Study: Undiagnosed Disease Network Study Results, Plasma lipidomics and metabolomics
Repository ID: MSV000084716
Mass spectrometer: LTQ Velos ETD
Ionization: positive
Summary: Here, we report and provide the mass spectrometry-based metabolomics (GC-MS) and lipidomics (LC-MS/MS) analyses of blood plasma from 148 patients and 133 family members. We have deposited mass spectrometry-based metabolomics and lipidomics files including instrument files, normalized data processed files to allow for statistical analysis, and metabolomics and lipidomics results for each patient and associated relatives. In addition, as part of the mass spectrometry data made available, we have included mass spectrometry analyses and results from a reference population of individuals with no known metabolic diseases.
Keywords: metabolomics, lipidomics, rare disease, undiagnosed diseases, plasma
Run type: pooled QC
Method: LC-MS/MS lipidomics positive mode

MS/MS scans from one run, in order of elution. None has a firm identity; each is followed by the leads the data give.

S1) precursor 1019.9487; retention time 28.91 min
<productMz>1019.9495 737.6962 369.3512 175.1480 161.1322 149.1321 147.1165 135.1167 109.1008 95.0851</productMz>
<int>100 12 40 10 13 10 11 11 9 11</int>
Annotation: Likely formula C72H122O2 ([M+H]+, ion C72H123O2+). A better scan would help confirm this.
Peaks:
  95.0851: C7H11+
  109.1008: C8H13+
  135.1167: C10H15+
  147.1165: C11H15+
  149.1321: C11H17+
  161.1322: C12H17+
  175.1480: C13H19+
  369.3512: C27H45+
  737.6962: C54H89+
  1019.9495: precursor
Candidates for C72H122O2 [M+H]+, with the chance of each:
  CC(C)CCCC(C)C1CCC2C3CC=C4CC(CCCCCCCCC=CCCCCCCCC(=O)OC5CCC6(C)C(=CCC7C6CCC6(C)C(C(C)CCCC(C)C)CCC76)C5)CCC4(C)C3CCC12C: 25%
  not listed: 75%

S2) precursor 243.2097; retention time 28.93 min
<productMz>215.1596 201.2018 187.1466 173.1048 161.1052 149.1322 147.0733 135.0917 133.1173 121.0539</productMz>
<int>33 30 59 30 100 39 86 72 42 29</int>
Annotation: Ion formula C18H27+; adduct and structure open. A better scan would help confirm this. Much of the strong signal is not assigned to this ion.

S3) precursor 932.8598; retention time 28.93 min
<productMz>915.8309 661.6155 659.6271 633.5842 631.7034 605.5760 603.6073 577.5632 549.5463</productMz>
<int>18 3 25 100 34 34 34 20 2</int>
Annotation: Ion formula C59H114NO6+; adduct and structure open.

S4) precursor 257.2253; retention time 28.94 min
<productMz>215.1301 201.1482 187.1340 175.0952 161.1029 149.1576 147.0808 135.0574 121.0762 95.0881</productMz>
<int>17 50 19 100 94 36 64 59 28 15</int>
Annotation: Ion formula C19H29+; adduct and structure open. A better scan would help confirm this. Much of the strong signal is not assigned to this ion.

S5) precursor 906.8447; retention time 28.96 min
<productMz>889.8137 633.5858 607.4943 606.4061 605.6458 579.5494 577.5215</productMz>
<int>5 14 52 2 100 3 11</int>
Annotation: Tentative composition C57H112NO6+.

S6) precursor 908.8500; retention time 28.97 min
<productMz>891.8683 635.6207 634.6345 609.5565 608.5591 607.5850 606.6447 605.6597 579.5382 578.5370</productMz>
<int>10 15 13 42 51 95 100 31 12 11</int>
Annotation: Tentative composition C57H112NO6+. What was isolated is the M+2 isotope of that ion.

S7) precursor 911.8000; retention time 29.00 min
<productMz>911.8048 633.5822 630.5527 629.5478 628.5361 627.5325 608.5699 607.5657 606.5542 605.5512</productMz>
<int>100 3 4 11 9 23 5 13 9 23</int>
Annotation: Likely formula C57H108O6 ([M+Na]+, ion C57H108NaO6+). Likely class: Glycerolipids.
Peaks:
  605.5512: C39H73O4+
  607.5657: C39H75O4+
  627.5325: C39H72NaO4+
  633.5822: C41H77O4+
  911.8048: precursor

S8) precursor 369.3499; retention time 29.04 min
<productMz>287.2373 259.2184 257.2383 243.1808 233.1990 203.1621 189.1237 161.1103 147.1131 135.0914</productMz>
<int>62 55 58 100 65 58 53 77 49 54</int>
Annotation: Tentative composition C27H45+. A better scan would help confirm this. Much of the strong signal is not assigned to this ion.
